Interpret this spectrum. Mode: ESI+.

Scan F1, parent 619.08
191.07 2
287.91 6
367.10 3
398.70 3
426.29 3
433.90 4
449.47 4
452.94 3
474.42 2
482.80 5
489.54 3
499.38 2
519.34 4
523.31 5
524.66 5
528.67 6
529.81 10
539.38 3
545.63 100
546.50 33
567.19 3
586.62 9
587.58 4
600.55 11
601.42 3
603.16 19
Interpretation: Likely inorganic or metal-containing ion. Elutes at 20.8 min.

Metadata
Organism: Okeania lorea
Mass spectrometer: LTQ Advantage Max spectrometer
Study design: Cyanobacterial samples identified as Okeania lorea were analysed by LC-MS/MS for GNPS molecular networking.
Method: LTQ Advantage Max
Dataset: Cyanobacteria, Okeania lorea
MassIVE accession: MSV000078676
